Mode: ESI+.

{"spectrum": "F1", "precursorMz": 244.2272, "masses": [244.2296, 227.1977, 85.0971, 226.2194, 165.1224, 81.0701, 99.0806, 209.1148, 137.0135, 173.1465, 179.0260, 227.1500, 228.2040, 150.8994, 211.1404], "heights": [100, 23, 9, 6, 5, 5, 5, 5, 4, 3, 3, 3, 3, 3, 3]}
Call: Small ions: 99.0806 C6H11O+. Formula: undetermined. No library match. Retention time: 309 s.

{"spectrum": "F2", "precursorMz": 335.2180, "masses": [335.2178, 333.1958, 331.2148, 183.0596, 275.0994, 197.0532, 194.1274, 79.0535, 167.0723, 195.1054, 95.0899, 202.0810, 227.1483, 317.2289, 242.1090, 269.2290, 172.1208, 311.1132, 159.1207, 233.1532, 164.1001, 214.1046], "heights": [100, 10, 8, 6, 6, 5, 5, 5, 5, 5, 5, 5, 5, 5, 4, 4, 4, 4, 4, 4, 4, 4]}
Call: Ion formula probably C18H32NaO4+. This scan alone may not settle the call. Retention time: 309 s.

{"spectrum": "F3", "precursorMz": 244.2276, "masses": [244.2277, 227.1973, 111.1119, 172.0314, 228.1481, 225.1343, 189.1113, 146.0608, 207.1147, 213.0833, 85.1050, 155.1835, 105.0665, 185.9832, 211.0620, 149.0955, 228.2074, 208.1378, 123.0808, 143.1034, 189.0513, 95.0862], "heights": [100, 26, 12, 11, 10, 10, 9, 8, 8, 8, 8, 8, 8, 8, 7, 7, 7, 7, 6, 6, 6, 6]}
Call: The ion is C14H30NO2+. This scan alone may not settle the call. Retention time: 312 s.

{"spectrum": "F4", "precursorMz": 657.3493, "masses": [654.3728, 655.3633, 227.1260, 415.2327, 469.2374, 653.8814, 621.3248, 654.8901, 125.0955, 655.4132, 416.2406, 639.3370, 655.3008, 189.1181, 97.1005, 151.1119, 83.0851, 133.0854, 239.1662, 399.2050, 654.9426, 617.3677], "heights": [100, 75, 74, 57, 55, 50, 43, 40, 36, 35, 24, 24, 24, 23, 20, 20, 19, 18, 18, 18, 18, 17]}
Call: Losses from the precursor: H2O to 639.3370. Small ions: 151.1119 C10H15O+, 97.1005 C7H13+, 83.0851 C6H11+. Formula: undetermined. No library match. Retention time: 314 s.

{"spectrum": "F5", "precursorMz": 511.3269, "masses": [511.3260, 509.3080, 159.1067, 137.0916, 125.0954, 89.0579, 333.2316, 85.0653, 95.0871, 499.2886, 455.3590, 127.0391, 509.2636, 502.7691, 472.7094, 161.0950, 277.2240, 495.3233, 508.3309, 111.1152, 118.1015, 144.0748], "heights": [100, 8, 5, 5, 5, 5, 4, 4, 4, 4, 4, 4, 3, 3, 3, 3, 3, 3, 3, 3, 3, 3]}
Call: Ion formula probably C28H47O8+. Retention time: 315 s.

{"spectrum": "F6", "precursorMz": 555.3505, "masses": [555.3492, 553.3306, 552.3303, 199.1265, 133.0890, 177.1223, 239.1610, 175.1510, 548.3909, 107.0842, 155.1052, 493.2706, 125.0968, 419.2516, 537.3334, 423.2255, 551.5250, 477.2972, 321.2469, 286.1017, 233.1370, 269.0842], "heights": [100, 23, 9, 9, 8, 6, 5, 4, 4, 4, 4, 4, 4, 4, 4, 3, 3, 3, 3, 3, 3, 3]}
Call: Formula: undetermined. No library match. Retention time: 315 s.

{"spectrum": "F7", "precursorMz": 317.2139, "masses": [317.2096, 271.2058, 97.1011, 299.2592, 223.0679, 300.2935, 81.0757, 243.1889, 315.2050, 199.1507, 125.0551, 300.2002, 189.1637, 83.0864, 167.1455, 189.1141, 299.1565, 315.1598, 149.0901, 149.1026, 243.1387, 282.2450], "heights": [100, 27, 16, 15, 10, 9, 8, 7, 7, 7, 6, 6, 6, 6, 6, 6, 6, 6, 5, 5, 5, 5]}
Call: Small ions: 97.1011 C7H13+. Formula: undetermined. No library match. Retention time: 318 s.

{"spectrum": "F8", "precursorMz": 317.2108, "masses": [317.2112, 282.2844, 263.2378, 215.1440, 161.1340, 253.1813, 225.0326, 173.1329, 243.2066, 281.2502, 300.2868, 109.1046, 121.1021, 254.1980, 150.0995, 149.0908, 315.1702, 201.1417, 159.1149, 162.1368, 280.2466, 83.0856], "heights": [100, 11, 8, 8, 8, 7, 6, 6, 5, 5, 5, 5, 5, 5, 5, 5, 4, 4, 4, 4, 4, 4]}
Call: Ion formula probably C20H29O3+. Retention time: 320 s.
